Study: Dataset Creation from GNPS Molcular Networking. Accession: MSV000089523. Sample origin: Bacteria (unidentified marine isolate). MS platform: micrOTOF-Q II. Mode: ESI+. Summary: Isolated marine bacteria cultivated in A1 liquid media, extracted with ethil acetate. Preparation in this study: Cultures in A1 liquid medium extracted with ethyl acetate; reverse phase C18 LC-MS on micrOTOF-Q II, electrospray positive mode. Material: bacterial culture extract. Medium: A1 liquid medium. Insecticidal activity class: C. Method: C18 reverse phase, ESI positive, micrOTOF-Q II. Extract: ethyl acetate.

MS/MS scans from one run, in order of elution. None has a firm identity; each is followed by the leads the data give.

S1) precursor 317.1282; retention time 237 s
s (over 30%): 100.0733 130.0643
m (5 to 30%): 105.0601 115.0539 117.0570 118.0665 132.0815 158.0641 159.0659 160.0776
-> Best ion formula, uncertain: C20H17N2O2+.
Assigned peaks: m/z 115.0539 C9H7+; m/z 130.0643 C9H8N+; m/z 132.0815 C9H10N+

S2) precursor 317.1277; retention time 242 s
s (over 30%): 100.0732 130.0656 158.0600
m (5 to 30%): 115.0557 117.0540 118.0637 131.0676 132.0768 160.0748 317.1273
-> Best ion formula, uncertain: C20H17N2O2+.
Assigned peaks: m/z 118.0637 C8H8N+; m/z 130.0656 C9H8N+; m/z 158.0600 C10H8NO+; m/z 160.0748 C10H10NO+; m/z 317.1273 C20H17N2O2+ (precursor)

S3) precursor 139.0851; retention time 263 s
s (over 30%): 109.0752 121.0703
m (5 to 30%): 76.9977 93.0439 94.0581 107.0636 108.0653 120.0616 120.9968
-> Ion formula C7H11N2O+; adduct and structure open. This scan alone may not settle the call. Much of the strong signal is not assigned to this ion.

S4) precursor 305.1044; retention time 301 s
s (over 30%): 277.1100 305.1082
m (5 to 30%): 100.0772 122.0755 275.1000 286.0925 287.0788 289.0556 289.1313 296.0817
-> Precursor loses CO to 277.1100.

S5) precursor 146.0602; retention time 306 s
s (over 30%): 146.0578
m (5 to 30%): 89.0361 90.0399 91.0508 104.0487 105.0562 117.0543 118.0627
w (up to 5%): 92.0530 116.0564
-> Ion formula C9H8NO+; adduct and structure open.

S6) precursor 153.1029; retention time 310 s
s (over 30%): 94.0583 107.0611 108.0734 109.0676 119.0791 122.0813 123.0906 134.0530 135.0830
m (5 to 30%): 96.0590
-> Ion formula C8H13N2O+; adduct and structure open. This scan alone may not settle the call. Much of the strong signal is not assigned to this ion.

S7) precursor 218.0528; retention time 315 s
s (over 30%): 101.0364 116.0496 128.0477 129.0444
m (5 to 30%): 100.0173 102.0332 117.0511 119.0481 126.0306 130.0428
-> Candidate ion formulas, none certain: C8H9N3NaO3+ (85% of fragment height).

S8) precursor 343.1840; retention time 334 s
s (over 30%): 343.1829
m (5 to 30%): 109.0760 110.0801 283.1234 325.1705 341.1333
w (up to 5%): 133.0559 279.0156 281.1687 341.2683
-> Precursor loses H2O to 325.1705. By mass alone: 109.0760 C6H9N2+.

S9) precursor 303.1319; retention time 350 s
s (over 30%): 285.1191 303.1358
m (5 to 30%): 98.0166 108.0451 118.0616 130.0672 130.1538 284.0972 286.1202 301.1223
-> Precursor loses H2O to 285.1191.

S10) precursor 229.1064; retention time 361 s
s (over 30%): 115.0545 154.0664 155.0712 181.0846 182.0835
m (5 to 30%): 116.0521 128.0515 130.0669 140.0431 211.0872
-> The ion at 115.0545 would be the monomer if this is a proton-bound dimer.

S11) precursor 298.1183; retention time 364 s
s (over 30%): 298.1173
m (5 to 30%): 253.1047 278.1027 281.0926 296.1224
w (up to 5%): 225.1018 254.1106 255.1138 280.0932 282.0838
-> Best ion formula, uncertain: C16H16N3O3+.

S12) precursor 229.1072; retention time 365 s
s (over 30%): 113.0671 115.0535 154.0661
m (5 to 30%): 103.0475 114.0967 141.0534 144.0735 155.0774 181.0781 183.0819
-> No confident match or formula.

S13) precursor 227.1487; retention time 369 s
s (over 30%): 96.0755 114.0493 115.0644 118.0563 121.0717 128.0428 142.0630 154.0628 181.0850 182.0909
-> Precursor loses C2H7N to 182.0909.

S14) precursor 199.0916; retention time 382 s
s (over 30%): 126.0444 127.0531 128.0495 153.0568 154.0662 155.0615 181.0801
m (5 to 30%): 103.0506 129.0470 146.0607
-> Precursor loses H2O to 181.0801.

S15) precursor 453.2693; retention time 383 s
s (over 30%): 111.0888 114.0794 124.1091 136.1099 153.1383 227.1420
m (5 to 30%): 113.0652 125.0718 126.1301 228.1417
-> By mass alone: 153.1383 C9H17N2+, 125.0718 C6H9N2O+.
